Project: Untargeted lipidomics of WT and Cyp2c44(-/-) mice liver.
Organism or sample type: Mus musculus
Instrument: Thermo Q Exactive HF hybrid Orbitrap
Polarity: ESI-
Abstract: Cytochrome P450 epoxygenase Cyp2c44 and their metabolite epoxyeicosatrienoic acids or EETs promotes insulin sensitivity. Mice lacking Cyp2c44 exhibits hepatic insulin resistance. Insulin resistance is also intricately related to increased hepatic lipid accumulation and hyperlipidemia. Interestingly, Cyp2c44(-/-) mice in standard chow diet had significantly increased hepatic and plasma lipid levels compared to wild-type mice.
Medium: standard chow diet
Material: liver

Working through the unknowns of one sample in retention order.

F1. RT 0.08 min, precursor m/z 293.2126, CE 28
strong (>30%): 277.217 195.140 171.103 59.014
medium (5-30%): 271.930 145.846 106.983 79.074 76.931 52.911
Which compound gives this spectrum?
Tentative composition C18H29O3-. The spectrum may be mixed.

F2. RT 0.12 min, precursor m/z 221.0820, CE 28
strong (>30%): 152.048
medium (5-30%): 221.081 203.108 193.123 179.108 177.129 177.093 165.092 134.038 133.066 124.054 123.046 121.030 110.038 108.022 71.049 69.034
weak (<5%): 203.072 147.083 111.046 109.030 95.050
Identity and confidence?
Likely formula C12H14O4 ([M-H]-, ion C12H13O4-). Confidence 0.78. The spectrum may be mixed.
Peaks:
m/z 71.049 C4H7O-
m/z 95.050 C6H7O-
m/z 108.022 C6H4O2-•
m/z 109.030 C6H5O2-
m/z 110.038 C6H6O2-•
m/z 111.046 C6H7O2-
m/z 121.030 C7H5O2-
m/z 123.046 C7H7O2- (C5H6O2 lost)
m/z 133.066 C9H9O- (C3H4O3 lost)
m/z 152.048 C8H8O3-•
m/z 165.092 C10H13O2- (C2O2 lost)
m/z 177.093 C11H13O2- (CO2 lost)
m/z 203.072 C12H11O3- (H2O lost)
m/z 221.081 C12H13O4- (precursor)

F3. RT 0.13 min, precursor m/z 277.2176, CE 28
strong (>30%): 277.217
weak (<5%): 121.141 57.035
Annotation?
Composition C18H29O2-; not identified further. This scan alone may not settle the call. Confidence 0.96. The spectrum may be mixed.
Peaks:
m/z 57.035 C3H5O-
m/z 277.217 C18H29O2- (precursor)

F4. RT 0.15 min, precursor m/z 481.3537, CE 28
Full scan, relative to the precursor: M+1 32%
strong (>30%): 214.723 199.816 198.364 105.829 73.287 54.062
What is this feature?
Tentative composition C28H49O6-. This ion alone may not settle the call. Some main peaks are unassigned, so the spectrum may be mixed.

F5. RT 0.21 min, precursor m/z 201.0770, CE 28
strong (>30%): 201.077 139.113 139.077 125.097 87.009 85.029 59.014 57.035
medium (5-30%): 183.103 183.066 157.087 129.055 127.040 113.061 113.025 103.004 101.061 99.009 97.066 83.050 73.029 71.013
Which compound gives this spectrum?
Tentative composition C9H13O5-. Confidence 0.85. The spectrum may be mixed.
Peaks:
m/z 57.035 C3H5O-
m/z 59.014 C2H3O2-
m/z 71.013 C3H3O2-
m/z 73.029 C3H5O2-
m/z 83.050 C5H7O-
m/z 85.029 C4H5O2-
m/z 87.009 C3H3O3-
m/z 97.066 C6H9O-
m/z 99.009 C4H3O3-
m/z 101.061 C5H9O2-
m/z 103.004 C3H3O4- (C6H10O lost)
m/z 113.025 C5H5O3- (C4H8O2 lost)
m/z 113.061 C6H9O2- (C3H4O3 lost)
m/z 127.040 C6H7O3- (C3H6O2 lost)
m/z 129.055 C6H9O3- (C3H4O2 lost)
m/z 139.077 C8H11O2- (CH2O3 lost)
m/z 157.087 C8H13O3- (CO2 lost)
m/z 183.066 C9H11O4- (H2O lost)
m/z 201.077 C9H13O5- (precursor)

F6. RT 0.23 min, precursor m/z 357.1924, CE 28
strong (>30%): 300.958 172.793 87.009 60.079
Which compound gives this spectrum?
Tentative composition C18H29O7-. Some main peaks are unassigned, so the spectrum may be mixed. The spectrum may be mixed.

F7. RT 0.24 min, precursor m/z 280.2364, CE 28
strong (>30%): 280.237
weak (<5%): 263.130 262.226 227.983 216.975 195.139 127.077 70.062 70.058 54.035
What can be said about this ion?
Tentative composition C18H31O2-. The selected precursor is its M+1 isotope peak.

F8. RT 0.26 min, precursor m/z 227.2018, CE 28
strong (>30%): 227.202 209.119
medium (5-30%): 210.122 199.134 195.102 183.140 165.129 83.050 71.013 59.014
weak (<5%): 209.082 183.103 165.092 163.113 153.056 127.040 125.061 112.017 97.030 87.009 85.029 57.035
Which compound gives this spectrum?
Likely formula C14H28O2 ([M-H]-, ion C14H27O2-). The spectrum may be mixed.

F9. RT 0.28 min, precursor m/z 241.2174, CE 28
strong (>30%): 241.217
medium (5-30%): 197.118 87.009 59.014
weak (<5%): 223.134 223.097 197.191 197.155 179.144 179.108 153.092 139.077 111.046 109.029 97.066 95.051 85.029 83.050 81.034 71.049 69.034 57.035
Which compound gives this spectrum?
Tentative composition C15H29O2-. The spectrum may be mixed.

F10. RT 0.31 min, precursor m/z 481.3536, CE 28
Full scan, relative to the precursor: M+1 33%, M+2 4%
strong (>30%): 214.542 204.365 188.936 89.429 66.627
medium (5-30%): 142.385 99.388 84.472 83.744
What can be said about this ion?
Tentative composition C28H49O6-. This ion alone may not settle the call. Some main peaks are unassigned, so the spectrum may be mixed.

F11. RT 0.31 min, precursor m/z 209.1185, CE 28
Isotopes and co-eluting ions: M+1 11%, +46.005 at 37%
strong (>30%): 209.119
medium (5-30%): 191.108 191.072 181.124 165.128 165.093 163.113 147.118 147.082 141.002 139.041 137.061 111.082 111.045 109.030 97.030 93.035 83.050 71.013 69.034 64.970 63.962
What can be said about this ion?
Composition C12H17O3-; not identified further. Confidence 0.99.
Peaks:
m/z 71.013 C3H3O2-
m/z 83.050 C5H7O-
m/z 93.035 C6H5O-
m/z 97.030 C5H5O2-
m/z 109.030 C6H5O2-
m/z 111.045 C6H7O2- (C6H10O lost)
m/z 111.082 C7H11O- (C5H6O2 lost)
m/z 137.061 C8H9O2- (C4H8O lost)
m/z 139.041 C7H7O3- (C5H10 lost)
m/z 147.082 C10H11O- (C2H6O2 lost)
m/z 147.118 C11H15- (CH2O3 lost)
m/z 163.113 C11H15O- (CH2O2 lost)
m/z 165.093 C10H13O2- (C2H4O lost)
m/z 165.128 C11H17O- (CO2 lost)
m/z 181.124 C11H17O2- (CO lost)
m/z 191.108 C12H15O2- (H2O lost)
m/z 209.119 C12H17O3- (precursor)

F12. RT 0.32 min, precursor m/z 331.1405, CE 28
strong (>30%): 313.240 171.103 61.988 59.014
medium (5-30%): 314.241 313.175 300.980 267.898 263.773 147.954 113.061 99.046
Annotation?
By mass alone: 171.103 C9H15O3-, 113.061 C6H9O2-, 99.046 C5H7O2-, 59.014 C2H3O2-. The spectrum may be mixed.

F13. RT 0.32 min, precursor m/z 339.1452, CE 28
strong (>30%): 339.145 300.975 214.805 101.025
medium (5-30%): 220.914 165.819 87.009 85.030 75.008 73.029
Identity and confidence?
Tentative composition C17H23O7-. The spectrum may be mixed.

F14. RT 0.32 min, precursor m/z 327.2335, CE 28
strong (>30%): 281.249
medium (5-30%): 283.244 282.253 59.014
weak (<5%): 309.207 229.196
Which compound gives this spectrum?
Composition C22H31O2-; not identified further. Some main peaks are unassigned, so the spectrum may be mixed. The spectrum may be mixed.

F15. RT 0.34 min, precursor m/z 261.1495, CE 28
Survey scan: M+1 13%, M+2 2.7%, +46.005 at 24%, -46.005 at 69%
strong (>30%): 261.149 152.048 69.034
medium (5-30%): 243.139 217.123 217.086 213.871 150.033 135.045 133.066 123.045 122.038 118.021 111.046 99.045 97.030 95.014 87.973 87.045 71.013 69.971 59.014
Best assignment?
Tentative composition C16H21O3-. This scan alone may not settle the call. Confidence 0.77.
Peaks:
m/z 59.014 C2H3O2-
m/z 69.034 C4H5O-
m/z 71.013 C3H3O2-
m/z 87.045 C4H7O2-
m/z 95.014 C5H3O2-
m/z 97.030 C5H5O2-
m/z 99.045 C5H7O2-
m/z 111.046 C6H7O2-
m/z 122.038 C7H6O2-•
m/z 123.045 C7H7O2-
m/z 133.066 C9H9O-
m/z 135.045 C8H7O2-
m/z 150.033 C8H6O3-•
m/z 152.048 C8H8O3-•
m/z 217.123 C14H17O2- (C2H4O lost)
m/z 243.139 C16H19O2- (H2O lost)
m/z 261.149 C16H21O3- (precursor)

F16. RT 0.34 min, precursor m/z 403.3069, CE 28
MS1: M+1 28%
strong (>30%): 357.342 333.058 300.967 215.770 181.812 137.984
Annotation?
Tentative composition C22H43O6-. This scan alone may not settle the call. Some main peaks are unassigned, so the spectrum may be mixed.

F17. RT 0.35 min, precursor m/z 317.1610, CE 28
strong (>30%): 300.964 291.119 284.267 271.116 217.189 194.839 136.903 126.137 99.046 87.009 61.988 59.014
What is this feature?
Tentative composition C15H25O7-. This scan alone may not settle the call. The spectrum may be mixed.

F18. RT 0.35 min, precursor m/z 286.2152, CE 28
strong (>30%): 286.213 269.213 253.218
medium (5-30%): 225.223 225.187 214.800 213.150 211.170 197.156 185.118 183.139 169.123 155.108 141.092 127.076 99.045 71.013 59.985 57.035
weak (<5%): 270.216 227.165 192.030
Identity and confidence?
Likely magnesium adduct ion: MgC18H30O-. Confidence 0.59.

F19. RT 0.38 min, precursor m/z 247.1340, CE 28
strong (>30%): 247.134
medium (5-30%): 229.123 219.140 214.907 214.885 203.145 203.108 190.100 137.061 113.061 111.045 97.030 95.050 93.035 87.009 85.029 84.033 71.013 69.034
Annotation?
Tentative composition C15H19O3-. Confidence 0.79. The spectrum may be mixed.
Peaks:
m/z 69.034 C4H5O-
m/z 85.029 C4H5O2-
m/z 87.009 C3H3O3-
m/z 93.035 C6H5O-
m/z 95.050 C6H7O-
m/z 97.030 C5H5O2-
m/z 111.045 C6H7O2-
m/z 113.061 C6H9O2-
m/z 137.061 C8H9O2-
m/z 190.100 C12H14O2-•
m/z 203.108 C13H15O2- (C2H4O lost)
m/z 203.145 C14H19O- (CO2 lost)
m/z 219.140 C14H19O2- (CO lost)
m/z 229.123 C15H17O2- (H2O lost)
m/z 247.134 C15H19O3- (precursor)
Structure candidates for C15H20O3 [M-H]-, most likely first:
CC1=CC2CC34OC(=O)CC3(O4)C(C)(C)C2CC1: 11%
C=C1C(=O)OC2C1CCC1=CCCC(C)(C1)C2O: 6%
CC1=CC2CC3(C(=O)OC4OC43)C(C)(C)C2CC1: 5%
something else: 78%

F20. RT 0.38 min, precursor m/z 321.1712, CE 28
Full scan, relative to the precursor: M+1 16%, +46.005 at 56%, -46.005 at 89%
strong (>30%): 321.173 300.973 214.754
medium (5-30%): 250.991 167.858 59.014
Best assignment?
Composition C18H25O5-; not identified further. This scan alone may not settle the call.

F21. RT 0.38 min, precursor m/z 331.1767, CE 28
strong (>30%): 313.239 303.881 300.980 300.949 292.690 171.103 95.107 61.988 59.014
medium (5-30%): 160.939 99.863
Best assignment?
Tentative composition C16H27O7-. Some main peaks are unassigned, so the spectrum may be mixed. The spectrum may be mixed.

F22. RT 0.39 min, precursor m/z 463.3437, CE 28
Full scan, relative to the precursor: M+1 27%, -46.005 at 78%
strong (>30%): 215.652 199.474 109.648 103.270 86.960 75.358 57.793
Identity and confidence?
Tentative composition C28H47O5-. This scan alone may not settle the call. Some main peaks are unassigned, so the spectrum may be mixed.
